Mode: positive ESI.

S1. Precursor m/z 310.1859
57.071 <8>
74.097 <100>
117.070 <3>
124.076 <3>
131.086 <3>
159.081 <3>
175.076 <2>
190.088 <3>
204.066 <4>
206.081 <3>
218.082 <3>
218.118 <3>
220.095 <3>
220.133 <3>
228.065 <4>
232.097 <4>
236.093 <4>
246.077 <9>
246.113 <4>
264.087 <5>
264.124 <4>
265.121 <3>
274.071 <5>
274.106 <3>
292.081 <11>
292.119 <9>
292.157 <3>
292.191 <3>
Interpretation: By mass alone: 74.097 C4H12N+. Ranked ion formulas (unconfirmed): C13H28NO7+ (score 0.13, explains 30%). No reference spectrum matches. It comes off at 2.3 min.

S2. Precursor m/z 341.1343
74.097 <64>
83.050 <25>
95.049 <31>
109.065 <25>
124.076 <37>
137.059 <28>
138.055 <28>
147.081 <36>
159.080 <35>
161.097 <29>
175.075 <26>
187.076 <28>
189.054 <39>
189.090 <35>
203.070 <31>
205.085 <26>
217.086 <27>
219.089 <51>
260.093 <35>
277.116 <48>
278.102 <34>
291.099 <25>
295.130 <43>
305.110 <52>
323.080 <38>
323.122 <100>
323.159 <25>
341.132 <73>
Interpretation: Best ion formula, uncertain: C15H21N2O7+. This scan alone may not settle the call. Confidence 0.82. It comes off at 1.8 min.
Peak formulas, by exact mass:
  m/z 74.097 C4H12N+
  m/z 83.050 C5H7O+
  m/z 95.049 C6H7O+
  m/z 109.065 C7H9O+
  m/z 124.076 C7H10NO+
  m/z 137.059 C8H9O2+
  m/z 138.055 C7H8NO2+
  m/z 147.081 C10H11O+
  m/z 159.080 C11H11O+
  m/z 161.097 C11H13O+
  m/z 175.075 C11H11O2+
  m/z 187.076 C12H11O2+
  m/z 189.054 C11H9O3+
  m/z 203.070 C12H11O3+
  m/z 217.086 C13H13O3+
  m/z 219.089 C12H13NO3+•
  m/z 260.093 C14H14NO4+
  m/z 291.099 C14H15N2O5+
  m/z 295.130 C14H19N2O5+
  m/z 341.132 precursor

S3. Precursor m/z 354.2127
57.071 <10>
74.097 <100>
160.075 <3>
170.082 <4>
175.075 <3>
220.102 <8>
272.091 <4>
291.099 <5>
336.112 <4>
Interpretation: By mass alone: 74.097 C4H12N+. Ranked ion formulas (unconfirmed): C15H32NO8+ (score 0.30, explains 43%). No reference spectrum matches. It comes off at 1.0 min.

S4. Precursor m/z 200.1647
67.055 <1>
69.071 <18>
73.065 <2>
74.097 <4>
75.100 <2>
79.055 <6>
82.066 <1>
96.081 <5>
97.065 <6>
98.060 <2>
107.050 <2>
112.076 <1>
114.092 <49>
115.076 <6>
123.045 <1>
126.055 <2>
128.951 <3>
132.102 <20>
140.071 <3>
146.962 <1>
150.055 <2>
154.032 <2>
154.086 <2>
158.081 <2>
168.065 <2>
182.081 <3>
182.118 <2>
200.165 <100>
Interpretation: Likely formula C11H21NO2 ([M+H]+, ion C11H22NO2+). Class: Fatty Acyls. Confidence 0.88. It comes off at 1.6 min.
Structure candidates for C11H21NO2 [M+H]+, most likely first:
  6-(cyclopentylamino)hexanoic acid, O=C(O)CCCCCNC1CCCC1, p=13%
  cyclopentyl 6-aminohexanoate, NCCCCCC(=O)OC1CCCC1, p=3%
  not listed, p=84%
Peak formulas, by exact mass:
  m/z 69.071 C5H9+
  m/z 74.097 C4H12N+
  m/z 79.055 C6H7+
  m/z 96.081 C6H10N+
  m/z 97.065 C6H9O+
  m/z 98.060 C5H8NO+
  m/z 107.050 C7H7O+
  m/z 114.092 C6H12NO+
  m/z 115.076 C6H11O2+
  m/z 132.102 C6H14NO2+
  m/z 200.165 precursor

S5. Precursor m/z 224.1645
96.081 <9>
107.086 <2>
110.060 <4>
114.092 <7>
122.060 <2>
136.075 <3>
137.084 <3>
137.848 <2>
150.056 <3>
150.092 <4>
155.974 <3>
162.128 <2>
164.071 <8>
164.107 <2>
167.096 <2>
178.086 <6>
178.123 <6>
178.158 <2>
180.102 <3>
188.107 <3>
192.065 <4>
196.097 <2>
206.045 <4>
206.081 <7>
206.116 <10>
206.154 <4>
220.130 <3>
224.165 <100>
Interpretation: Best ion formula, uncertain: C13H22NO2+. It comes off at 1.5 min.

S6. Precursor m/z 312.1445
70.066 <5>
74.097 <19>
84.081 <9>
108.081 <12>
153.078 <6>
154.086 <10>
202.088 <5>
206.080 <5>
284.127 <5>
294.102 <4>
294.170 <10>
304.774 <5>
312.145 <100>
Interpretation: Ranked ion formulas (unconfirmed): C15H22NO6+ (score 0.62, explains 57%). Assuming C15H22NO6+: fragment formulas: 202.088 C12H12NO2+, 154.086 C8H12NO2+, 108.081 C7H10N+, 84.081 C5H10N+, 74.097 C4H12N+, 70.066 C4H8N+. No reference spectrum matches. It comes off at 1.1 min.

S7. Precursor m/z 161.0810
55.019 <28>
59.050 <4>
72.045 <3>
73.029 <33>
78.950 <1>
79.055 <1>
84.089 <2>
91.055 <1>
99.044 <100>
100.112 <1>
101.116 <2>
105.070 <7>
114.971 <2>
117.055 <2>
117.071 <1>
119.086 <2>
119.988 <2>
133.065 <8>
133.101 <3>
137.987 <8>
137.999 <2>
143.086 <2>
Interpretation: Likely formula C7H12O4 ([M+H]+, ion C7H13O4+). Confidence 0.82. It comes off at 2.1 min.
Peak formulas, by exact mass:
  m/z 55.019 C3H3O+
  m/z 73.029 C3H5O2+
  m/z 99.044 C5H7O2+

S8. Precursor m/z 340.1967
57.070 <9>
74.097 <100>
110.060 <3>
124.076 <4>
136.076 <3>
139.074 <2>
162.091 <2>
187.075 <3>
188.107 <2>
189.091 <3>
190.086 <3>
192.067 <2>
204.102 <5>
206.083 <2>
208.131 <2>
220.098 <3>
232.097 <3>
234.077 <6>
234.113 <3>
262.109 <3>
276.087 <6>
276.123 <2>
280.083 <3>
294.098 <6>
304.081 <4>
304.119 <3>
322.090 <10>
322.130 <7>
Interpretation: By mass alone: 74.097 C4H12N+, 57.070 C4H9+. Ranked ion formulas (unconfirmed): C14H30NO8+ (score 0.30, explains 37%). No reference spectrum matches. It comes off at 2.0 min.

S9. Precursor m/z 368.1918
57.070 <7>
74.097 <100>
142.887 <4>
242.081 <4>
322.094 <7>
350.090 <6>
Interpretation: By mass alone: 74.097 C4H12N+, 57.070 C4H9+. Ranked ion formulas (unconfirmed): C15H30NO9+ (score 0.53, explains 59%). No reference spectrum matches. It comes off at 1.2 min.

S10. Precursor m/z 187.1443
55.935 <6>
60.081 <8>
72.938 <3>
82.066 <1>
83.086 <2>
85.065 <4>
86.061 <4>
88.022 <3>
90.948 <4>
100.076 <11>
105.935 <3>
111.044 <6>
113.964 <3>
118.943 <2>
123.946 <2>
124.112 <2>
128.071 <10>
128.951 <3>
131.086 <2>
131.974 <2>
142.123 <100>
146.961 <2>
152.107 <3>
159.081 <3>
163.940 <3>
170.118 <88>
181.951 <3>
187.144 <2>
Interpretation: [M+H]+ of C9H18N2O2; best candidate, uncertain: N'-propylhexanediamide, CCCNC(=O)CCCCC(N)=O. Class: Fatty Acyls. Confidence 0.57. It comes off at 1.9 min.
Structure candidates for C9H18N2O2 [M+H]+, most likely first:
  N'-propylhexanediamide, CCCNC(=O)CCCCC(N)=O, p=57%
  not listed, p=43%
Peak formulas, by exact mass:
  m/z 60.081 C3H10N+
  m/z 86.061 C4H8NO+
  m/z 100.076 C5H10NO+
  m/z 128.071 C6H10NO2+
  m/z 142.123 C8H16NO+
  m/z 170.118 C9H16NO2+
  m/z 187.144 precursor

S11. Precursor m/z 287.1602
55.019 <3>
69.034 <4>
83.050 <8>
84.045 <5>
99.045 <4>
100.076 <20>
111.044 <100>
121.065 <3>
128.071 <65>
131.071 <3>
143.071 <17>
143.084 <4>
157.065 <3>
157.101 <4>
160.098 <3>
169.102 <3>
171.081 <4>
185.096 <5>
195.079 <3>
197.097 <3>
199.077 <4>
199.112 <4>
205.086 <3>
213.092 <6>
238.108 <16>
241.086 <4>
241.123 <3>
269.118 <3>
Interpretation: Best ion formula, uncertain: C13H23N2O5+. Confidence 0.85. It comes off at 2.3 min.
Peak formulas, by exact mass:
  m/z 83.050 C5H7O+
  m/z 84.045 C4H6NO+
  m/z 100.076 C5H10NO+
  m/z 111.044 C6H7O2+
  m/z 128.071 C6H10NO2+
  m/z 143.071 C7H11O3+
  m/z 238.108 C12H16NO4+

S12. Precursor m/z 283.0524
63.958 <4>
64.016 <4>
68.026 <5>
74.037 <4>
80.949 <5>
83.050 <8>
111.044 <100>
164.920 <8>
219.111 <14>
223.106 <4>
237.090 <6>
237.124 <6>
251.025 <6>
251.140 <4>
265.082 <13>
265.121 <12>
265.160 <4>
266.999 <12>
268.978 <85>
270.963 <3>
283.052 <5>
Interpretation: By mass alone: 83.050 C5H7O+. No formula scored well. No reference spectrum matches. It comes off at 0.9 min.

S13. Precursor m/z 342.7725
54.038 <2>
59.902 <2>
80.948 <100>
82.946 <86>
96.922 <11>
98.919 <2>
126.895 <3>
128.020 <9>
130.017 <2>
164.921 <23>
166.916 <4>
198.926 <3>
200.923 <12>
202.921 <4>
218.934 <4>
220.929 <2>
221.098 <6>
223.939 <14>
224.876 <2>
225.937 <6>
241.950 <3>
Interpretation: Likely inorganic or metal-containing ion. Confidence 0.80. It comes off at 0.6 min.

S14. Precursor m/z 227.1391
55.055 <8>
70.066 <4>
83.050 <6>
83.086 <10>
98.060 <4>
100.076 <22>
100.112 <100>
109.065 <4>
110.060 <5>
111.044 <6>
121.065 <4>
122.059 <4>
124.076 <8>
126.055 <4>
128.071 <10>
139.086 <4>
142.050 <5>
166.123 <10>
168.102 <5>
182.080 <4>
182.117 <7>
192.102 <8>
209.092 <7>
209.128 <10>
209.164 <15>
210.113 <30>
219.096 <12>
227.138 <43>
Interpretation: Likely formula C11H18N2O3 ([M+H]+, ion C11H19N2O3+). Confidence 0.74. It comes off at 1.2 min.
Peak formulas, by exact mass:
  m/z 55.055 C4H7+
  m/z 70.066 C4H8N+
  m/z 83.050 C5H7O+
  m/z 83.086 C6H11+
  m/z 100.076 C5H10NO+
  m/z 100.112 C6H14N+
  m/z 109.065 C7H9O+
  m/z 110.060 C6H8NO+
  m/z 111.044 C6H7O2+
  m/z 121.065 C8H9O+
  m/z 124.076 C7H10NO+
  m/z 128.071 C6H10NO2+
  m/z 142.050 C6H8NO3+
  m/z 166.123 C10H16NO+
  m/z 168.102 C9H14NO2+
  m/z 182.117 C10H16NO2+
  m/z 192.102 C11H14NO2+
  m/z 209.128 C11H17N2O2+
  m/z 210.113 C11H16NO3+
  m/z 227.138 precursor

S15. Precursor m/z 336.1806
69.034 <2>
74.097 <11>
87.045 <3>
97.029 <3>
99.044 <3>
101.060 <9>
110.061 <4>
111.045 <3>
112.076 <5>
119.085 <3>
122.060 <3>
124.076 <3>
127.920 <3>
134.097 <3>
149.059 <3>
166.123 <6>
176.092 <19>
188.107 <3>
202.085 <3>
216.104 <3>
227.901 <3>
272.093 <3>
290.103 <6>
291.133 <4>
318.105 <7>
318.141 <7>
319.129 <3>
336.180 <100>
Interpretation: Likely formula C18H25NO5 ([M+H]+, ion C18H26NO5+). Confidence 0.78. It comes off at 1.6 min.
Peak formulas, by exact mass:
  m/z 69.034 C4H5O+
  m/z 74.097 C4H12N+
  m/z 87.045 C4H7O2+
  m/z 97.029 C5H5O2+
  m/z 99.044 C5H7O2+
  m/z 101.060 C5H9O2+
  m/z 110.061 C6H8NO+
  m/z 111.045 C6H7O2+
  m/z 112.076 C6H10NO+
  m/z 119.085 C9H11+
  m/z 122.060 C7H8NO+
  m/z 124.076 C7H10NO+
  m/z 134.097 C9H12N+
  m/z 166.123 C10H16NO+
  m/z 176.092 C7H14NO4+
  m/z 336.180 precursor

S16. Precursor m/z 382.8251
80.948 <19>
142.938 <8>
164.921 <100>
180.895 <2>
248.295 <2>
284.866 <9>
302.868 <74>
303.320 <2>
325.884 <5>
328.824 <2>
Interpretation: Likely inorganic or metal-containing ion. Confidence 0.80. It comes off at 0.8 min.

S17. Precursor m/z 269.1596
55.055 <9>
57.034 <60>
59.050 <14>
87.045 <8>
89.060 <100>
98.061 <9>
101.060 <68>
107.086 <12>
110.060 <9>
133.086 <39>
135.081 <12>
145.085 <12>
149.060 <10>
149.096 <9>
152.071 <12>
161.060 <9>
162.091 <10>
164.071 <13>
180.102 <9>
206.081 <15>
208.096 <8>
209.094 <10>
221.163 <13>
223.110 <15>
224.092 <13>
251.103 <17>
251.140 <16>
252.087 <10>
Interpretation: By mass alone: 152.071 C8H10NO2+, 133.086 C6H13O3+, 110.060 C6H8NO+, 107.086 C8H11+, 89.060 C4H9O2+. Often a marker: 133.086 (polyethylene glycol unit), 89.060 (polyethylene glycol unit); isomers are possible. No formula scored well. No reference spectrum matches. It comes off at 1.6 min.

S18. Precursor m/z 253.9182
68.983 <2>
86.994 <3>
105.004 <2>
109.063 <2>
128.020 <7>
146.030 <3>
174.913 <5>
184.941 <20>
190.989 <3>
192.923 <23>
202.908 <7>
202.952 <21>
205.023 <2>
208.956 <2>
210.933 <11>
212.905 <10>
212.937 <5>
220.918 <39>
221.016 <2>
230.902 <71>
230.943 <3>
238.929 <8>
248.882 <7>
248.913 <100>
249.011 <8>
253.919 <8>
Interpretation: Likely inorganic or metal-containing ion. Confidence 0.80. It comes off at 0.5 min.

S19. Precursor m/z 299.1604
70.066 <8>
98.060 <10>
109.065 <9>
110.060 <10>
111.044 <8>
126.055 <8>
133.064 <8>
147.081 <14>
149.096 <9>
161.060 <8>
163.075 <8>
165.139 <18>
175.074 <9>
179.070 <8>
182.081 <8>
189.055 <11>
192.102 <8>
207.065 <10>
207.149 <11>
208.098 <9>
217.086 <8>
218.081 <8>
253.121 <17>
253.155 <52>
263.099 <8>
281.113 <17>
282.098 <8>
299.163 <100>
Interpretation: Likely formula C14H22N2O5 ([M+H]+, ion C14H23N2O5+). This scan alone may not settle the call. Confidence 0.78. It comes off at 1.7 min.
Peak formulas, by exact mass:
  m/z 70.066 C4H8N+
  m/z 98.060 C5H8NO+
  m/z 109.065 C7H9O+
  m/z 110.060 C6H8NO+
  m/z 111.044 C6H7O2+
  m/z 126.055 C6H8NO2+
  m/z 147.081 C10H11O+
  m/z 149.096 C10H13O+
  m/z 161.060 C10H9O2+
  m/z 163.075 C10H11O2+
  m/z 165.139 C10H17N2+
  m/z 189.055 C11H9O3+
  m/z 192.102 C11H14NO2+
  m/z 207.065 C11H11O4+
  m/z 207.149 C12H19N2O+
  m/z 208.098 C11H14NO3+
  m/z 217.086 C13H13O3+
  m/z 253.155 C13H21N2O3+
  m/z 299.163 precursor

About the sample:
Source given for the study: environmental samples
Instrument: Q Exactive HF
Preparation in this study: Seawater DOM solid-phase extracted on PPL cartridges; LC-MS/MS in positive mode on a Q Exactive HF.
Setting: incubation experiment E3
Method: LC-MS/MS positive mode, Q Exactive HF
Material: seawater dissolved organic matter
Extract: PPL solid-phase extraction
Title: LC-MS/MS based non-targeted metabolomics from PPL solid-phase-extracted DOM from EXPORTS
Keywords: DOM, LC-MS/MS
Accession: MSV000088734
